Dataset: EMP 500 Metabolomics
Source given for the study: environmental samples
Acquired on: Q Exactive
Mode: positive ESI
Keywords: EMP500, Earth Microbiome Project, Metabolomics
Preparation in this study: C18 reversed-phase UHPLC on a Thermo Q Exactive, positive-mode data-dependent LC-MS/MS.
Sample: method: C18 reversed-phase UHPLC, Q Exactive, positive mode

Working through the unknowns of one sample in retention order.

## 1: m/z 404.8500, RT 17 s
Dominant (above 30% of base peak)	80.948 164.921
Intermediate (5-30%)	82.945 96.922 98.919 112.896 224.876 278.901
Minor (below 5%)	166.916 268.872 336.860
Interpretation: Likely inorganic or metal-containing ion.

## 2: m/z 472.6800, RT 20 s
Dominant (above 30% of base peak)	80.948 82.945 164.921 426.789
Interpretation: Likely inorganic or metal-containing ion.

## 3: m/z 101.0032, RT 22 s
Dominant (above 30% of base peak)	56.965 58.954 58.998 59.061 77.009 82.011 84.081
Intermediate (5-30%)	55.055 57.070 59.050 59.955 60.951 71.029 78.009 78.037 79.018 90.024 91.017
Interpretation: No confident match or formula.

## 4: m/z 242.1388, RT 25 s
Dominant (above 30% of base peak)	198.149 [C11H20NO2+] 218.984 242.138 [C12H20NO4+ precursor]
Intermediate (5-30%)	58.066 [C3H8N+] 86.096 [C5H12N+] 95.085 [C7H11+] 113.035 117.055 [C5H9O3+] 127.050 128.070 [C6H10NO2+] 142.086 [C7H12NO2+] 171.113 199.152 200.973 219.985
Minor (below 5%)	80.948 151.086 190.989
Interpretation: Likely formula C12H19NO4 ([M+H]+, ion C12H20NO4+).

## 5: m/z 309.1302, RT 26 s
Dominant (above 30% of base peak)	164.057 [C6H6N5O+] 193.083 [C7H9N6O+]
Intermediate (5-30%)	70.066 [C4H8N+] 117.055 [C5H9O3+] 152.057 [C5H6N5O+] 213.124 [C10H17N2O3+]
Minor (below 5%)	258.928
Interpretation: Best ion formula, uncertain: C12H17N6O4+. This ion alone may not settle the call.

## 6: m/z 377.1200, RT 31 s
Dominant (above 30% of base peak)	70.065 [C4H8N+] 72.081 [C4H10N+] 84.045 [C4H6NO+] 85.029 [C4H5O2+] 86.097 [C5H12N+] 108.044 [C6H6NO+] 116.071 [C5H10NO2+] 130.050 [C5H8NO3+] 144.066 [C6H10NO3+] 147.077 [C5H11N2O3+] 162.076 [C6H12NO4+] 166.054 [C11H6N2+•] 171.076 [C7H11N2O3+]
Intermediate (5-30%)	127.039 [C6H7O3+] 143.082 [C6H11N2O2+] 185.165 186.076 [C8H12NO4+] 201.123 [C9H17N2O3+]
Interpretation: Best ion formula, uncertain: C14H21N2O10+. A better scan would help confirm this.

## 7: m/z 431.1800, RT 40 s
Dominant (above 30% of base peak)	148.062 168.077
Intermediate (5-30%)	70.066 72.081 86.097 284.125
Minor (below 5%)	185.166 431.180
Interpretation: By mass alone: 86.097 C5H12N+, 72.081 C4H10N+, 70.066 C4H8N+. Commonly read as 86.097 (leucine or isoleucine immonium), 70.066 (proline immonium), though other structures fit.

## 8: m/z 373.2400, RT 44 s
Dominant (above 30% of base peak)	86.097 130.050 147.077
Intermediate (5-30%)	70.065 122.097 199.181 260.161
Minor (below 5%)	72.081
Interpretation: By mass alone: 130.050 C5H8NO3+, 122.097 C8H12N+, 86.097 C5H12N+, 70.065 C4H8N+. Commonly read as 86.097 (leucine or isoleucine immonium), though other structures fit.

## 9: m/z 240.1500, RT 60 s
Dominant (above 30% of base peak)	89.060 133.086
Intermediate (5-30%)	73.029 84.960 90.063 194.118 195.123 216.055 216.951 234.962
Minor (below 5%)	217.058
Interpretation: Unassigned.

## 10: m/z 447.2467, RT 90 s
Dominant (above 30% of base peak)	72.081 [C4H10N+] 86.097 [C5H12N+]
Intermediate (5-30%)	70.065 [C4H8N+] 159.113 [C7H15N2O2+] 173.129 [C8H17N2O2+] 183.114 [C9H15N2O2+] 187.109 [C8H15N2O3+] 201.123 [C9H17N2O3+] 215.103 [C9H15N2O4+] 219.134 [C9H19N2O4+] 229.118 [C10H17N2O4+] 247.129 [C10H19N2O5+]
Minor (below 5%)	87.100 328.187 [C15H26N3O5+]
Interpretation: Likely formula C19H34N4O8 ([M+H]+, ion C19H35N4O8+). A better scan would help confirm this.
Candidates for C19H34N4O8 [M+H]+, with the chance of each: CCC(C)C(N)C(=O)NC(C(=O)NC(C(=O)NC(CC(=O)O)C(=O)O)C(C)C)C(C)O (in silico) (0.11); none of these (0.89)

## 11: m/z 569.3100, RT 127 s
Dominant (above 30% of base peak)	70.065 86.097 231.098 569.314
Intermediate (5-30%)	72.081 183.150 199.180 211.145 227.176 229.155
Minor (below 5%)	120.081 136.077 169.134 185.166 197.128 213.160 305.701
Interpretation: By mass alone: 86.097 C5H12N+, 72.081 C4H10N+, 70.065 C4H8N+. Commonly read as 86.097 (leucine or isoleucine immonium), 70.065 (proline immonium), though other structures fit.

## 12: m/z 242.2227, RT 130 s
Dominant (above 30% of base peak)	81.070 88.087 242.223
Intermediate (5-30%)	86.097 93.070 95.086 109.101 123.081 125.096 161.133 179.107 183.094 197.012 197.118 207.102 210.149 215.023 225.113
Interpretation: By mass alone: 109.101 C8H13+, 95.086 C7H11+, 88.087 C3H10N3+, 86.097 C5H12N+, 81.070 C6H9+.

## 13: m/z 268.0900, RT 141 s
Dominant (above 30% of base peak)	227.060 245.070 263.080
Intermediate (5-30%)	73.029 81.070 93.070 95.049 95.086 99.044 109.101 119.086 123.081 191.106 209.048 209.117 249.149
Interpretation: By mass alone: 99.044 C5H7O2+, 73.029 C3H5O2+.

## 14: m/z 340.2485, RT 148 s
Dominant (above 30% of base peak)	59.050 [C3H7O+] 109.065 [C7H9O+] 109.101 [C8H13+] 131.071 [C6H11O3+] 186.128 [C13H16N+] 197.130 213.164 [C16H21+] 231.174 [C16H23O+] 249.185 [C16H25O2+] 259.170 [C17H23O2+] 277.180 [C17H25O3+] 295.192 [C17H27O4+]
Intermediate (5-30%)	81.070 [C6H9+] 87.044 [C4H7O2+] 93.070 [C7H9+] 107.086 [C8H11+] 134.097 [C9H12N+] 182.154 [C11H20NO+]
Interpretation: Best ion formula, uncertain: C19H34NO4+.

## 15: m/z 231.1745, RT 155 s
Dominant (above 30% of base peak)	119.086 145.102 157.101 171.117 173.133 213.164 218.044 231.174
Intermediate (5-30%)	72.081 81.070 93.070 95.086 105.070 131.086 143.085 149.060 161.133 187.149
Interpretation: Losses from the precursor: H2O to 213.164. By mass alone: 173.133 C13H17+, 171.117 C13H15+, 161.133 C12H17+, 157.101 C12H13+, 145.102 C11H13+, 143.085 C11H11+, 131.086 C10H11+, 119.086 C9H11+, 105.070 C8H9+, 95.086 C7H11+, 93.070 C7H9+, 81.070 C6H9+.
